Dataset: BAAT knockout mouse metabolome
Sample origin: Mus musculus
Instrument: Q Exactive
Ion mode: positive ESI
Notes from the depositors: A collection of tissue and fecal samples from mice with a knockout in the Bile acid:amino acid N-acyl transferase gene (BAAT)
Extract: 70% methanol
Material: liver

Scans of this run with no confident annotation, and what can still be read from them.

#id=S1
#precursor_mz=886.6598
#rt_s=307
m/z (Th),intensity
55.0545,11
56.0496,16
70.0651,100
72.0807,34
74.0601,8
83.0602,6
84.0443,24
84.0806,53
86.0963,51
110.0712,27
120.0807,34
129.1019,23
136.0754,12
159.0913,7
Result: Small ions: 159.0913 C10H11N2+, 110.0712 C5H8N3+, 86.0963 C5H12N+, 84.0806 C5H10N+, 84.0443 C4H6NO+, 83.0602 C4H7N2+, 74.0601 C3H8NO+, 72.0807 C4H10N+, 70.0651 C4H8N+, 56.0496 C3H6N+, 55.0545 C4H7+. Possible markers: 110.0712 (histidine immonium), 86.0963 (leucine or isoleucine immonium), 84.0806 (lysine or pipecolate immonium). Formula: undetermined. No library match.

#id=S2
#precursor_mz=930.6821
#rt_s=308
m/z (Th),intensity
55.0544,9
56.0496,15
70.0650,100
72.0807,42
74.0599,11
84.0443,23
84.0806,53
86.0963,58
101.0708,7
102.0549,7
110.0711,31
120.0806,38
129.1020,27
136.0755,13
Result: Small ions: 110.0711 C5H8N3+, 102.0549 C4H8NO2+, 101.0708 C4H9N2O+, 86.0963 C5H12N+, 84.0806 C5H10N+, 84.0443 C4H6NO+, 74.0599 C3H8NO+, 72.0807 C4H10N+, 70.0650 C4H8N+, 56.0496 C3H6N+, 55.0544 C4H7+. Possible markers: 110.0711 (histidine immonium), 86.0963 (leucine or isoleucine immonium), 84.0806 (lysine or pipecolate immonium). Formula: undetermined. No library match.

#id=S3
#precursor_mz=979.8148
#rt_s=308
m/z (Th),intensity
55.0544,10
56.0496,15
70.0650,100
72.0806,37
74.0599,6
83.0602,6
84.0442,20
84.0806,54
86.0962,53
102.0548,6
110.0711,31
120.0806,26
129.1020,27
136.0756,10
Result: Small ions: 110.0711 C5H8N3+, 102.0548 C4H8NO2+, 86.0962 C5H12N+, 84.0806 C5H10N+, 84.0442 C4H6NO+, 83.0602 C4H7N2+, 74.0599 C3H8NO+, 72.0806 C4H10N+, 70.0650 C4H8N+, 56.0496 C3H6N+, 55.0544 C4H7+. Possible markers: 110.0711 (histidine immonium), 86.0962 (leucine or isoleucine immonium), 84.0806 (lysine or pipecolate immonium). Formula: undetermined. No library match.

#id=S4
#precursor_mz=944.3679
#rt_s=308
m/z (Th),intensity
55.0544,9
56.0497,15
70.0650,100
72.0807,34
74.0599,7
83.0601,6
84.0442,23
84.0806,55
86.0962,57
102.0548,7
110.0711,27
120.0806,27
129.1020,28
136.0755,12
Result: Small ions: 110.0711 C5H8N3+, 102.0548 C4H8NO2+, 86.0962 C5H12N+, 84.0806 C5H10N+, 84.0442 C4H6NO+, 83.0601 C4H7N2+, 74.0599 C3H8NO+, 72.0807 C4H10N+, 70.0650 C4H8N+, 56.0497 C3H6N+, 55.0544 C4H7+. Possible markers: 110.0711 (histidine immonium), 86.0962 (leucine or isoleucine immonium), 84.0806 (lysine or pipecolate immonium). Formula: undetermined. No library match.

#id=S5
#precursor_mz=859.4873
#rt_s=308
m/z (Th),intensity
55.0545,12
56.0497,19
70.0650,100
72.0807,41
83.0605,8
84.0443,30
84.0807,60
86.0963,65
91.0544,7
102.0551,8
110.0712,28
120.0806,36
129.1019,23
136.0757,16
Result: Small ions: 110.0712 C5H8N3+, 102.0551 C4H8NO2+, 91.0544 C7H7+, 86.0963 C5H12N+, 84.0807 C5H10N+, 84.0443 C4H6NO+, 83.0605 C4H7N2+, 72.0807 C4H10N+, 70.0650 C4H8N+, 56.0497 C3H6N+, 55.0545 C4H7+. Possible markers: 110.0712 (histidine immonium), 86.0963 (leucine or isoleucine immonium), 84.0807 (lysine or pipecolate immonium). Formula: undetermined. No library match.

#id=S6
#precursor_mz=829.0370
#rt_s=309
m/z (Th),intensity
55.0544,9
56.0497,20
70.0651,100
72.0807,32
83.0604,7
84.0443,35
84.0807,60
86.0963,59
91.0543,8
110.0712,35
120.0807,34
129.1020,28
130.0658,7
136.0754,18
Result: Small ions: 110.0712 C5H8N3+, 91.0543 C7H7+, 86.0963 C5H12N+, 84.0807 C5H10N+, 84.0443 C4H6NO+, 83.0604 C4H7N2+, 72.0807 C4H10N+, 70.0651 C4H8N+, 56.0497 C3H6N+, 55.0544 C4H7+. Possible markers: 110.0712 (histidine immonium), 86.0963 (leucine or isoleucine immonium), 84.0807 (lysine or pipecolate immonium). Formula: undetermined. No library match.

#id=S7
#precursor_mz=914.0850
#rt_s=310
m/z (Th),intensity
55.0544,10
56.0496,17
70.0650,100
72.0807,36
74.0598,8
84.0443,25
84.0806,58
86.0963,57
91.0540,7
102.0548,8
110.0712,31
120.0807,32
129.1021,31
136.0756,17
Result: Small ions: 110.0712 C5H8N3+, 102.0548 C4H8NO2+, 91.0540 C7H7+, 86.0963 C5H12N+, 84.0806 C5H10N+, 84.0443 C4H6NO+, 74.0598 C3H8NO+, 72.0807 C4H10N+, 70.0650 C4H8N+, 56.0496 C3H6N+, 55.0544 C4H7+. Possible markers: 110.0712 (histidine immonium), 86.0963 (leucine or isoleucine immonium), 84.0806 (lysine or pipecolate immonium). Formula: undetermined. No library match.

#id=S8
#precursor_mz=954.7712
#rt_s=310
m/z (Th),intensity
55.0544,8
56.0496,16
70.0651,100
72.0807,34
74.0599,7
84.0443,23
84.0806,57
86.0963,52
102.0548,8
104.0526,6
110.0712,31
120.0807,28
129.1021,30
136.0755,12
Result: Small ions: 110.0712 C5H8N3+, 102.0548 C4H8NO2+, 86.0963 C5H12N+, 84.0806 C5H10N+, 84.0443 C4H6NO+, 74.0599 C3H8NO+, 72.0807 C4H10N+, 70.0651 C4H8N+, 56.0496 C3H6N+, 55.0544 C4H7+. Possible markers: 110.0712 (histidine immonium), 86.0963 (leucine or isoleucine immonium), 84.0806 (lysine or pipecolate immonium). Formula: undetermined. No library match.

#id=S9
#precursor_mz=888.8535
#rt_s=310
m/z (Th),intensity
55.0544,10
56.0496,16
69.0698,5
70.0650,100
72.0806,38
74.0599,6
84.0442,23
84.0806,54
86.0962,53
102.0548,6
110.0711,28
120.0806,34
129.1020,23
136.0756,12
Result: Small ions: 110.0711 C5H8N3+, 102.0548 C4H8NO2+, 86.0962 C5H12N+, 84.0806 C5H10N+, 84.0442 C4H6NO+, 74.0599 C3H8NO+, 72.0806 C4H10N+, 70.0650 C4H8N+, 69.0698 C5H9+, 56.0496 C3H6N+, 55.0544 C4H7+. Possible markers: 110.0711 (histidine immonium), 86.0962 (leucine or isoleucine immonium), 84.0806 (lysine or pipecolate immonium). Formula: undetermined. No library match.

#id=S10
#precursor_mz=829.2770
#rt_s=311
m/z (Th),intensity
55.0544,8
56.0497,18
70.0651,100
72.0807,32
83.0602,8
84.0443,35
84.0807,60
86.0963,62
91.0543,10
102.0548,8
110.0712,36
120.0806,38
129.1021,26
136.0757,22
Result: Small ions: 110.0712 C5H8N3+, 102.0548 C4H8NO2+, 91.0543 C7H7+, 86.0963 C5H12N+, 84.0807 C5H10N+, 84.0443 C4H6NO+, 83.0602 C4H7N2+, 72.0807 C4H10N+, 70.0651 C4H8N+, 56.0497 C3H6N+, 55.0544 C4H7+. Possible markers: 110.0712 (histidine immonium), 86.0963 (leucine or isoleucine immonium), 84.0807 (lysine or pipecolate immonium). Formula: undetermined. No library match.

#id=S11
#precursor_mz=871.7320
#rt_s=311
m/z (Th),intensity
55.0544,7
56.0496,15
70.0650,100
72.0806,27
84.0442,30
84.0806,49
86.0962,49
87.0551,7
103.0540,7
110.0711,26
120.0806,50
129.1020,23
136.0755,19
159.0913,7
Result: Small ions: 159.0913 C10H11N2+, 110.0711 C5H8N3+, 103.0540 C8H7+, 87.0551 C3H7N2O+, 86.0962 C5H12N+, 84.0806 C5H10N+, 84.0442 C4H6NO+, 72.0806 C4H10N+, 70.0650 C4H8N+, 56.0496 C3H6N+, 55.0544 C4H7+. Possible markers: 110.0711 (histidine immonium), 86.0962 (leucine or isoleucine immonium), 84.0806 (lysine or pipecolate immonium). Formula: undetermined. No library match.

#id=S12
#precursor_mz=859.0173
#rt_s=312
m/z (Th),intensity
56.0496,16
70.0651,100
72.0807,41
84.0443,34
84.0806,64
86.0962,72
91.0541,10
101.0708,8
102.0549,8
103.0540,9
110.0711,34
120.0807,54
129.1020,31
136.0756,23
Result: Small ions: 110.0711 C5H8N3+, 103.0540 C8H7+, 102.0549 C4H8NO2+, 101.0708 C4H9N2O+, 91.0541 C7H7+, 86.0962 C5H12N+, 84.0806 C5H10N+, 84.0443 C4H6NO+, 72.0807 C4H10N+, 70.0651 C4H8N+, 56.0496 C3H6N+. Possible markers: 110.0711 (histidine immonium), 86.0962 (leucine or isoleucine immonium), 84.0806 (lysine or pipecolate immonium). Formula: undetermined. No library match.

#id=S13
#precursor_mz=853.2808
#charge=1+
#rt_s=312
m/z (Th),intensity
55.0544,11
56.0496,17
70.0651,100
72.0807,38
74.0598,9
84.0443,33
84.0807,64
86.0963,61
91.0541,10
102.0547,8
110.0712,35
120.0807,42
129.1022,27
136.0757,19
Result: Small ions: 110.0712 C5H8N3+, 102.0547 C4H8NO2+, 91.0541 C7H7+, 86.0963 C5H12N+, 84.0807 C5H10N+, 84.0443 C4H6NO+, 74.0598 C3H8NO+, 72.0807 C4H10N+, 70.0651 C4H8N+, 56.0496 C3H6N+, 55.0544 C4H7+. Possible markers: 110.0712 (histidine immonium), 86.0963 (leucine or isoleucine immonium), 84.0807 (lysine or pipecolate immonium). Formula: undetermined. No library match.

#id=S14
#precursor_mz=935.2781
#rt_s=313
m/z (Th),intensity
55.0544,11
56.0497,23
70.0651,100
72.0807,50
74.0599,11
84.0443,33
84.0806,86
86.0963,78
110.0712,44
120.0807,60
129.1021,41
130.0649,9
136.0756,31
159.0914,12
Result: Small ions: 159.0914 C10H11N2+, 130.0649 C9H8N+, 110.0712 C5H8N3+, 86.0963 C5H12N+, 84.0806 C5H10N+, 84.0443 C4H6NO+, 74.0599 C3H8NO+, 72.0807 C4H10N+, 70.0651 C4H8N+, 56.0497 C3H6N+, 55.0544 C4H7+. Possible markers: 110.0712 (histidine immonium), 86.0963 (leucine or isoleucine immonium), 84.0806 (lysine or pipecolate immonium). Formula: undetermined. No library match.

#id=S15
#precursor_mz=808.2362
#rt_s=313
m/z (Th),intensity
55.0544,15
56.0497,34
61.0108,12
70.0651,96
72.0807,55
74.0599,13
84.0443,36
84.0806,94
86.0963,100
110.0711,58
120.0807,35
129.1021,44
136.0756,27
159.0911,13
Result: Small ions: 159.0911 C10H11N2+, 110.0711 C5H8N3+, 86.0963 C5H12N+, 84.0806 C5H10N+, 84.0443 C4H6NO+, 74.0599 C3H8NO+, 72.0807 C4H10N+, 70.0651 C4H8N+, 56.0497 C3H6N+, 55.0544 C4H7+. Possible markers: 110.0711 (histidine immonium), 86.0963 (leucine or isoleucine immonium), 84.0806 (lysine or pipecolate immonium). Formula: undetermined. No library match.

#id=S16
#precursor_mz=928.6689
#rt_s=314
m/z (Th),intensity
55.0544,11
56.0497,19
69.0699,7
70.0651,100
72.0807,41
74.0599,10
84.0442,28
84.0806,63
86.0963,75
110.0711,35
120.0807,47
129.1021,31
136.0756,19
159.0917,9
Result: Small ions: 159.0917 C10H11N2+, 110.0711 C5H8N3+, 86.0963 C5H12N+, 84.0806 C5H10N+, 84.0442 C4H6NO+, 74.0599 C3H8NO+, 72.0807 C4H10N+, 70.0651 C4H8N+, 69.0699 C5H9+, 56.0497 C3H6N+, 55.0544 C4H7+. Possible markers: 110.0711 (histidine immonium), 86.0963 (leucine or isoleucine immonium), 84.0806 (lysine or pipecolate immonium). Formula: undetermined. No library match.

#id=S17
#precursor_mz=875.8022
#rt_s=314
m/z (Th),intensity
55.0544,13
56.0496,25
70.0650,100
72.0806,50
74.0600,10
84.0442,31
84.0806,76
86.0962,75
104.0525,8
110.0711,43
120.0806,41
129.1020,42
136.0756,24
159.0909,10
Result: Small ions: 159.0909 C10H11N2+, 110.0711 C5H8N3+, 86.0962 C5H12N+, 84.0806 C5H10N+, 84.0442 C4H6NO+, 74.0600 C3H8NO+, 72.0806 C4H10N+, 70.0650 C4H8N+, 56.0496 C3H6N+, 55.0544 C4H7+. Possible markers: 110.0711 (histidine immonium), 86.0962 (leucine or isoleucine immonium), 84.0806 (lysine or pipecolate immonium). Formula: undetermined. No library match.

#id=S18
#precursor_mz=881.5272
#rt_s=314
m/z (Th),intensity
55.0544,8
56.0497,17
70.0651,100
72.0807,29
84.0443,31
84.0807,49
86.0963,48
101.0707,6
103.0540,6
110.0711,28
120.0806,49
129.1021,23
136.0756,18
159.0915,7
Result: Small ions: 159.0915 C10H11N2+, 110.0711 C5H8N3+, 103.0540 C8H7+, 101.0707 C4H9N2O+, 86.0963 C5H12N+, 84.0807 C5H10N+, 84.0443 C4H6NO+, 72.0807 C4H10N+, 70.0651 C4H8N+, 56.0497 C3H6N+, 55.0544 C4H7+. Possible markers: 110.0711 (histidine immonium), 86.0963 (leucine or isoleucine immonium), 84.0807 (lysine or pipecolate immonium). Formula: undetermined. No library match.

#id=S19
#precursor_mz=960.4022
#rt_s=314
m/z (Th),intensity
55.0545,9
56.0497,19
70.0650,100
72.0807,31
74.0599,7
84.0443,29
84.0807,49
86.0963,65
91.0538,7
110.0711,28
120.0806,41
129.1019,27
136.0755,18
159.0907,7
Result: Small ions: 110.0711 C5H8N3+, 91.0538 C7H7+, 86.0963 C5H12N+, 84.0807 C5H10N+, 84.0443 C4H6NO+, 74.0599 C3H8NO+, 72.0807 C4H10N+, 70.0650 C4H8N+, 56.0497 C3H6N+, 55.0545 C4H7+. Possible markers: 110.0711 (histidine immonium), 86.0963 (leucine or isoleucine immonium), 84.0807 (lysine or pipecolate immonium). Formula: undetermined. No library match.

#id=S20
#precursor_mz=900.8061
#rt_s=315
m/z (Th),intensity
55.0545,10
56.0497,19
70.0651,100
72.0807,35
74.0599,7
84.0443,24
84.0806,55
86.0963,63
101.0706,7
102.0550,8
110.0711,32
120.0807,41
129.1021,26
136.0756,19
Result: Small ions: 110.0711 C5H8N3+, 102.0550 C4H8NO2+, 101.0706 C4H9N2O+, 86.0963 C5H12N+, 84.0806 C5H10N+, 84.0443 C4H6NO+, 74.0599 C3H8NO+, 72.0807 C4H10N+, 70.0651 C4H8N+, 56.0497 C3H6N+, 55.0545 C4H7+. Possible markers: 110.0711 (histidine immonium), 86.0963 (leucine or isoleucine immonium), 84.0806 (lysine or pipecolate immonium). Formula: undetermined. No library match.

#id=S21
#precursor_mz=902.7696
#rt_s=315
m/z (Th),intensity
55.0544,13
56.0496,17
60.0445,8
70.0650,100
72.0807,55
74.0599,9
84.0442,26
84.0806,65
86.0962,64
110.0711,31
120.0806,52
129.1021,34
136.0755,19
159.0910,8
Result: Small ions: 159.0910 C10H11N2+, 110.0711 C5H8N3+, 86.0962 C5H12N+, 84.0806 C5H10N+, 84.0442 C4H6NO+, 74.0599 C3H8NO+, 72.0807 C4H10N+, 70.0650 C4H8N+, 60.0445 C2H6NO+, 56.0496 C3H6N+, 55.0544 C4H7+. Possible markers: 110.0711 (histidine immonium), 86.0962 (leucine or isoleucine immonium), 84.0806 (lysine or pipecolate immonium). Formula: undetermined. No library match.

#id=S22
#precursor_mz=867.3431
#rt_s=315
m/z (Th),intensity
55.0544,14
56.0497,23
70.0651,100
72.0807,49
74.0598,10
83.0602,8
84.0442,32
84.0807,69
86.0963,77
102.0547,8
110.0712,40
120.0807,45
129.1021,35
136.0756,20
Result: Small ions: 110.0712 C5H8N3+, 102.0547 C4H8NO2+, 86.0963 C5H12N+, 84.0807 C5H10N+, 84.0442 C4H6NO+, 83.0602 C4H7N2+, 74.0598 C3H8NO+, 72.0807 C4H10N+, 70.0651 C4H8N+, 56.0497 C3H6N+, 55.0544 C4H7+. Possible markers: 110.0712 (histidine immonium), 86.0963 (leucine or isoleucine immonium), 84.0807 (lysine or pipecolate immonium). Formula: undetermined. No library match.

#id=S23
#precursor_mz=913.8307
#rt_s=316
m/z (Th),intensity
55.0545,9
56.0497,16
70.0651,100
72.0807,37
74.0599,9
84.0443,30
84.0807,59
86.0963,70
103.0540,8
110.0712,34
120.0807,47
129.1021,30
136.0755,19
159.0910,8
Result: Small ions: 159.0910 C10H11N2+, 110.0712 C5H8N3+, 103.0540 C8H7+, 86.0963 C5H12N+, 84.0807 C5H10N+, 84.0443 C4H6NO+, 74.0599 C3H8NO+, 72.0807 C4H10N+, 70.0651 C4H8N+, 56.0497 C3H6N+, 55.0545 C4H7+. Possible markers: 110.0712 (histidine immonium), 86.0963 (leucine or isoleucine immonium), 84.0807 (lysine or pipecolate immonium). Formula: undetermined. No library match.

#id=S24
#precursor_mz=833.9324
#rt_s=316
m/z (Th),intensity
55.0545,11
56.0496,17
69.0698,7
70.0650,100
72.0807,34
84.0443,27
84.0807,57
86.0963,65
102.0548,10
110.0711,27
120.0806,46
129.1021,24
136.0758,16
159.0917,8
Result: Small ions: 159.0917 C10H11N2+, 110.0711 C5H8N3+, 102.0548 C4H8NO2+, 86.0963 C5H12N+, 84.0807 C5H10N+, 84.0443 C4H6NO+, 72.0807 C4H10N+, 70.0650 C4H8N+, 69.0698 C5H9+, 56.0496 C3H6N+, 55.0545 C4H7+. Possible markers: 110.0711 (histidine immonium), 84.0807 (lysine or pipecolate immonium), 84.0443 (glutamate or glutamine fragment). Formula: undetermined. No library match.

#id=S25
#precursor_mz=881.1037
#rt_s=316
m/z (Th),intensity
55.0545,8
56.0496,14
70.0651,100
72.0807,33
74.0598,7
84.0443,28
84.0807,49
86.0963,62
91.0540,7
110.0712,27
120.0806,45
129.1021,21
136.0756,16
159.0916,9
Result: Small ions: 159.0916 C10H11N2+, 110.0712 C5H8N3+, 91.0540 C7H7+, 86.0963 C5H12N+, 84.0807 C5H10N+, 84.0443 C4H6NO+, 74.0598 C3H8NO+, 72.0807 C4H10N+, 70.0651 C4H8N+, 56.0496 C3H6N+, 55.0545 C4H7+. Possible markers: 110.0712 (histidine immonium), 86.0963 (leucine or isoleucine immonium), 84.0807 (lysine or pipecolate immonium). Formula: undetermined. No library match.

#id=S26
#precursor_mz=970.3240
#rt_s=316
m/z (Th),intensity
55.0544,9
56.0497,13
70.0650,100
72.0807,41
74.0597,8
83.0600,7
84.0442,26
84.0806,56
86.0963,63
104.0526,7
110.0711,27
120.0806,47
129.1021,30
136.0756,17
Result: Small ions: 110.0711 C5H8N3+, 86.0963 C5H12N+, 84.0806 C5H10N+, 84.0442 C4H6NO+, 83.0600 C4H7N2+, 74.0597 C3H8NO+, 72.0807 C4H10N+, 70.0650 C4H8N+, 56.0497 C3H6N+, 55.0544 C4H7+. Possible markers: 110.0711 (histidine immonium), 86.0963 (leucine or isoleucine immonium), 84.0806 (lysine or pipecolate immonium). Formula: undetermined. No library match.

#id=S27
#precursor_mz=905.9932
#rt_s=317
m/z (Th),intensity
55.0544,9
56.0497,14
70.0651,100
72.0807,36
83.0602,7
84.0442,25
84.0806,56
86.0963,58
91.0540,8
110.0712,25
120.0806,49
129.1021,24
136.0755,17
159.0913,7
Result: Small ions: 159.0913 C10H11N2+, 110.0712 C5H8N3+, 91.0540 C7H7+, 86.0963 C5H12N+, 84.0806 C5H10N+, 84.0442 C4H6NO+, 83.0602 C4H7N2+, 72.0807 C4H10N+, 70.0651 C4H8N+, 56.0497 C3H6N+, 55.0544 C4H7+. Possible markers: 110.0712 (histidine immonium), 86.0963 (leucine or isoleucine immonium), 84.0806 (lysine or pipecolate immonium). Formula: undetermined. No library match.

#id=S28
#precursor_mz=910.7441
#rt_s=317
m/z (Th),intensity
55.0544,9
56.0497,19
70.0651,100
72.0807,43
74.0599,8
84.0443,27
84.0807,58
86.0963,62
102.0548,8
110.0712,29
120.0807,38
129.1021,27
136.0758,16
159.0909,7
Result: Small ions: 159.0909 C10H11N2+, 110.0712 C5H8N3+, 102.0548 C4H8NO2+, 86.0963 C5H12N+, 84.0807 C5H10N+, 84.0443 C4H6NO+, 74.0599 C3H8NO+, 72.0807 C4H10N+, 70.0651 C4H8N+, 56.0497 C3H6N+, 55.0544 C4H7+. Possible markers: 110.0712 (histidine immonium), 86.0963 (leucine or isoleucine immonium), 84.0807 (lysine or pipecolate immonium). Formula: undetermined. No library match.

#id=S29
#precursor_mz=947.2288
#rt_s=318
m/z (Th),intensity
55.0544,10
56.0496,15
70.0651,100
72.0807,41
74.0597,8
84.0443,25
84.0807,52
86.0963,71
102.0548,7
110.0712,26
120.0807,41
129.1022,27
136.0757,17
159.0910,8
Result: Small ions: 159.0910 C10H11N2+, 110.0712 C5H8N3+, 102.0548 C4H8NO2+, 86.0963 C5H12N+, 84.0807 C5H10N+, 84.0443 C4H6NO+, 74.0597 C3H8NO+, 72.0807 C4H10N+, 70.0651 C4H8N+, 56.0496 C3H6N+, 55.0544 C4H7+. Possible markers: 110.0712 (histidine immonium), 86.0963 (leucine or isoleucine immonium), 84.0807 (lysine or pipecolate immonium). Formula: undetermined. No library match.
